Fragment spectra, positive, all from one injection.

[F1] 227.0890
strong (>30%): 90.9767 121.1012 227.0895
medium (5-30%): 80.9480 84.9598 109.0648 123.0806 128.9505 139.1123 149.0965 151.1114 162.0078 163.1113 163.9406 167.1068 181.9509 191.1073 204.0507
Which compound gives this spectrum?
Best ion formula, uncertain: C9H16NaO5+. This ion alone may not settle the call. Some main peaks are unassigned, so the spectrum may be mixed. tR 125 s.

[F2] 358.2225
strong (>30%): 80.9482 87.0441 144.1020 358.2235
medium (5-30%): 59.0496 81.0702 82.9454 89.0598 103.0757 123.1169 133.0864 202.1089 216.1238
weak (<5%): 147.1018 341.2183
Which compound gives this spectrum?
Best ion formula, uncertain: C18H32NO6+. Confidence 0.53. tR 116 s.
Fragment ions: 59.0496 C3H7O+; 81.0702 C6H9+; 87.0441 C4H7O2+; 89.0598 C4H9O2+; 103.0757 C5H11O2+; 123.1169 C9H15+; 133.0864 C6H13O3+; 144.1020 C7H14NO2+; 147.1018 C7H15O3+; 202.1089 C9H16NO4+; 216.1238 C10H18NO4+; 358.2235 C18H32NO6+ (precursor)

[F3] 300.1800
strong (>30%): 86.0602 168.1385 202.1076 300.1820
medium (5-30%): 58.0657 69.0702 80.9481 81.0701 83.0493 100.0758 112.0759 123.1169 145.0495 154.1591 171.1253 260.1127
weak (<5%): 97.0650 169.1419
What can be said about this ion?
Best ion formula, uncertain: C15H26NO5+. A better scan would help confirm this. Confidence 0.88. tR 115 s.
Fragment ions: 69.0702 C5H9+; 81.0701 C6H9+; 83.0493 C5H7O+; 97.0650 C6H9O+; 123.1169 C9H15+; 145.0495 C6H9O4+; 154.1591 C10H20N+; 168.1385 C10H18NO+; 202.1076 C9H16NO4+; 300.1820 C15H26NO5+ (precursor)

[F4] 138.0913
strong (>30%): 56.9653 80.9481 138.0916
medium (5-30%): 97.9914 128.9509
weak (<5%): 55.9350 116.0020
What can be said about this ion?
Best ion formula, uncertain: C8H12NO+. A better scan would help confirm this. Some main peaks are unassigned, so the spectrum may be mixed. tR 121 s.

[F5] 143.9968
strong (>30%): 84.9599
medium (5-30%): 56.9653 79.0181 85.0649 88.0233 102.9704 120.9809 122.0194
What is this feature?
Reads as inorganic or metal-containing ion. A better scan would help confirm this. Confidence 0.74. tR 114 s.

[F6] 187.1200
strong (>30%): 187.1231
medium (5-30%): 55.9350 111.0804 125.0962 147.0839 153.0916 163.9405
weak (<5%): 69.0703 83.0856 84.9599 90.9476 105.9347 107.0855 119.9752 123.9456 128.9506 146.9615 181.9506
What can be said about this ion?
By mass alone: 107.0855 C8H11+, 83.0856 C6H11+, 69.0703 C5H9+. tR 116 s.

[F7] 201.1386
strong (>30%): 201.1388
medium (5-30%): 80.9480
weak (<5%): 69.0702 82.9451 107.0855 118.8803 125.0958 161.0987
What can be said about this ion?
By mass alone: 107.0855 C8H11+, 69.0702 C5H9+. tR 121 s.

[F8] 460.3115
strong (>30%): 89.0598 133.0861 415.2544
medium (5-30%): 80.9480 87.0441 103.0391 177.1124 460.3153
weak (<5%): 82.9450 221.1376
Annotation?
Tentatively PEG-10EO, CCOCCOCCOCCOCCOCCOCCOCCOCCOCCO (C20H42O10, [M+NH4]+). Class: Organooxygen compounds. Confidence 0.54. tR 114 s.
Fragment ions: 87.0441 C4H7O2+; 89.0598 C4H9O2+; 103.0391 C4H7O3+; 133.0861 C6H13O3+; 177.1124 C8H17O4+; 221.1376 C10H21O5+; 415.2544 C18H39O10+; 460.3153 C20H46NO10+ (precursor)
Candidates for C20H42O10 [M+NH4]+, with the chance of each: PEG-10EO, CCOCCOCCOCCOCCOCCOCCOCCOCCOCCO 0.54; something else 0.46

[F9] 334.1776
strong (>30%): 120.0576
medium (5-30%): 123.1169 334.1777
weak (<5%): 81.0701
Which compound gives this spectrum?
C16H29ClNO4+; most likely C16H28ClNO4 as [M+H]+. No structure assigned. Confidence 0.77. tR 122 s.
Fragment ions: 81.0701 C6H9+; 120.0576 C5H11ClN+; 123.1169 C9H15+; 334.1777 C16H29ClNO4+ (precursor)
Candidates for C16H28ClNO4 [M+H]+, with the chance of each: CC1(C)CC(OC(=O)CCCC(=O)O)CC(C)(C)N1CCCl (in silico) 0.14; something else 0.86

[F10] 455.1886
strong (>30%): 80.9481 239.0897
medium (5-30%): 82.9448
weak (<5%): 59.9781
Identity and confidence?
Best ion formula, uncertain: C20H32NaO10+. Confidence 0.52. tR 126 s.
Fragment ions: 239.0897 C10H16NaO5+

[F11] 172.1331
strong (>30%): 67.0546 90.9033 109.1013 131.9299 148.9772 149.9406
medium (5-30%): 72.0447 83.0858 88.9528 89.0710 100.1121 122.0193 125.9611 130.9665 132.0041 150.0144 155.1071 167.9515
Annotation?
Best ion formula, uncertain: C9H18NO2+. Some main peaks are unassigned, so the spectrum may be mixed. tR 121 s.

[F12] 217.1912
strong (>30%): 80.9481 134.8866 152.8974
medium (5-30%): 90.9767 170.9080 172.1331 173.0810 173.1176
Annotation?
Best ion formula, uncertain: C11H25N2O2+. A better scan would help confirm this. Some main peaks are unassigned, so the spectrum may be mixed. tR 120 s.

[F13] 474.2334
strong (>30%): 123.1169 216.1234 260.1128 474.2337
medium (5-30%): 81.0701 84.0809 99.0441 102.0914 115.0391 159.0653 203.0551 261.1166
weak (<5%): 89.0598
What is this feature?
Best ion formula, uncertain: C22H36NO10+. Confidence 0.70. tR 122 s.
Fragment ions: 81.0701 C6H9+; 84.0809 C5H10N+; 89.0598 C4H9O2+; 99.0441 C5H7O2+; 102.0914 C5H12NO+; 115.0391 C5H7O3+; 123.1169 C9H15+; 159.0653 C7H11O4+; 203.0551 C8H11O6+; 216.1234 C10H18NO4+; 260.1128 C11H18NO6+; 474.2337 C22H36NO10+ (precursor)

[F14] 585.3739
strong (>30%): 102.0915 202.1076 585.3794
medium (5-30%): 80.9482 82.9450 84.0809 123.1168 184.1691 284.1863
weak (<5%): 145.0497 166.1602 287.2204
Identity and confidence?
Best ion formula, uncertain: C30H53N2O9+. Confidence 0.69. tR 118 s.
Fragment ions: 84.0809 C5H10N+; 102.0915 C5H12NO+; 123.1168 C9H15+; 145.0497 C6H9O4+; 166.1602 C11H20N+; 184.1691 C11H22NO+; 202.1076 C9H16NO4+; 284.1863 C15H26NO4+; 287.2204 C16H31O4+; 585.3794 C30H53N2O9+ (precursor)
Candidates for C30H52N2O9 [M+H]+, with the chance of each: CC1(C)CC(OC(=O)CCC(=O)OC2CC(C)(C)N(CCOC(=O)CCC(=O)O)C(C)(C)C2)CC(C)(C)N1CCO (in silico) 0.10; something else 0.90

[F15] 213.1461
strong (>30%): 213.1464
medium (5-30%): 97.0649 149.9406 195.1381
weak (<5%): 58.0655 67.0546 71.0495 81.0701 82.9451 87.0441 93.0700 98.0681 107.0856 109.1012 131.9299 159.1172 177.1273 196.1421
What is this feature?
Unassigned. tR 124 s.

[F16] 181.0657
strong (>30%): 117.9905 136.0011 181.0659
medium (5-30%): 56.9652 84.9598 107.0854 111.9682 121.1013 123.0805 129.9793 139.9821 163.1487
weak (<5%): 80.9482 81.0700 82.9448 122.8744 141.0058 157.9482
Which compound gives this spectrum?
Ion formula C8H14NaOS+; adduct and structure open. This ion alone may not settle the call. tR 115 s.

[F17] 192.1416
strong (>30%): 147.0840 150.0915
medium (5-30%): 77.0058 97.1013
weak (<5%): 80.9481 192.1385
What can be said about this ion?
Precursor loses C2H7N to 147.0840. tR 114 s.

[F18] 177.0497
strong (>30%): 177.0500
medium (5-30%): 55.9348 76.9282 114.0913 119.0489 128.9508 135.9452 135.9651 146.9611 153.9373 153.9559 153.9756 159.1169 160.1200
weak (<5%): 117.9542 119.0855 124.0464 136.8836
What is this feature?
No confident match or formula. tR 125 s.

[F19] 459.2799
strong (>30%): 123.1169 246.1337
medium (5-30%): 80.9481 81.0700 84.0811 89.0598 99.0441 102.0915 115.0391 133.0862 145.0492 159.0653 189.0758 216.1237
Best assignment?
By mass alone: 123.1169 C9H15+, 115.0391 C5H7O3+, 89.0598 C4H9O2+, 84.0811 C5H10N+, 81.0700 C6H9+. Often a marker: 89.0598 (polyethylene glycol unit); isomers are possible. tR 120 s.

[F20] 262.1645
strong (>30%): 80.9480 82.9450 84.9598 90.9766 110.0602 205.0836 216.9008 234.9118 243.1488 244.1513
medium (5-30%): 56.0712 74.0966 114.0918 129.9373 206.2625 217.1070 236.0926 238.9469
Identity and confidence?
Best ion formula, uncertain: C12H24NO5+. A better scan would help confirm this. tR 124 s.

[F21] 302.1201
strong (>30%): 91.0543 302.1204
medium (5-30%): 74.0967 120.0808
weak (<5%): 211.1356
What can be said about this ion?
Best ion formula, uncertain: C11H21NNaO7+. This ion alone may not settle the call. Confidence 0.81. tR 125 s.
Fragment ions: 74.0967 C4H12N+; 91.0543 C7H7+; 120.0808 C8H10N+; 302.1204 C11H21NNaO7+ (precursor)

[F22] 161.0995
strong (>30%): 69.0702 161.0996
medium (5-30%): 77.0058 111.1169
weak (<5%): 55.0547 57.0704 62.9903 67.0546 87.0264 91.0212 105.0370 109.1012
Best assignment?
C8H17OS+; most likely C8H16OS as [M+H]+. No structure assigned. Confidence 0.85. tR 123 s.
Fragment ions: 55.0547 C4H7+; 57.0704 C4H9+; 62.9903 CH3OS+; 67.0546 C5H7+; 69.0702 C5H9+; 77.0058 C2H5OS+; 87.0264 C4H7S+; 91.0212 C3H7OS+; 105.0370 C4H9OS+; 109.1012 C8H13+; 111.1169 C8H15+; 161.0996 C8H17OS+ (precursor)
Candidates for C8H16OS [M+H]+, with the chance of each: 1-sulfinyloctane, CCCCCCCC=S=O 0.22; 3-butyl-1-oxido-2,3,4,5-tetrahydrothiophen-1-ium, CCCCC1CC[S+]([O-])C1 0.04; 2,4,6-trimethylthiane 1-oxide, CC1CC(C)S(=O)C(C)C1 0.04; something else 0.70

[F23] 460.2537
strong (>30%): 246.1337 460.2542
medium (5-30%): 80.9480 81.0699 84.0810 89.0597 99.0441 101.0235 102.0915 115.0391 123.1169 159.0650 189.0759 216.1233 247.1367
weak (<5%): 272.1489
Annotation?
C22H38NO9+; most likely C22H37NO9 as [M+H]+. No structure assigned. Confidence 0.86. tR 120 s.
Fragment ions: 81.0699 C6H9+; 84.0810 C5H10N+; 89.0597 C4H9O2+; 99.0441 C5H7O2+; 101.0235 C4H5O3+; 102.0915 C5H12NO+; 115.0391 C5H7O3+; 123.1169 C9H15+; 159.0650 C7H11O4+; 189.0759 C8H13O5+; 216.1233 C10H18NO4+; 246.1337 C11H20NO5+; 272.1489 C13H22NO5+; 460.2542 C22H38NO9+ (precursor)
Candidates for C22H37NO9 [M+H]+, with the chance of each: COC(=O)CCC(=O)OC1CC(C)(C)N(CCOC(=O)CCC(=O)OCCO)C(C)(C)C1 (in silico) 0.20; something else 0.80

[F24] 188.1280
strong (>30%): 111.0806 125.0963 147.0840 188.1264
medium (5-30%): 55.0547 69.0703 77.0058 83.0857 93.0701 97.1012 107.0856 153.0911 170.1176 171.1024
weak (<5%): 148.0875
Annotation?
Ion formula C9H18NO3+; adduct and structure open. Confidence 1.00. tR 116 s.
Fragment ions: 55.0547 C4H7+; 69.0703 C5H9+; 83.0857 C6H11+; 93.0701 C7H9+; 97.1012 C7H13+; 107.0856 C8H11+; 111.0806 C7H11O+; 125.0963 C8H13O+; 153.0911 C9H13O2+; 170.1176 C9H16NO2+; 171.1024 C9H15O3+; 188.1264 C9H18NO3+ (precursor)

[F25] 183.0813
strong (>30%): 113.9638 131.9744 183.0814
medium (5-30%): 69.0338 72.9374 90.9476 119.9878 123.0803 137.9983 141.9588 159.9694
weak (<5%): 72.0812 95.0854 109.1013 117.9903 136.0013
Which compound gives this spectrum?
Ion formula C8H16NaOS+; adduct and structure open. This ion alone may not settle the call. Some main peaks are unassigned, so the spectrum may be mixed. tR 124 s.

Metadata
Source given for the study: environmental samples
Acquired on: Q Exactive
Preparation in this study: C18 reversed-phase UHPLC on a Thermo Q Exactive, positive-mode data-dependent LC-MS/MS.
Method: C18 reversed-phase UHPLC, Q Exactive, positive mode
Dataset: EMP 500 Metabolomics
Accession: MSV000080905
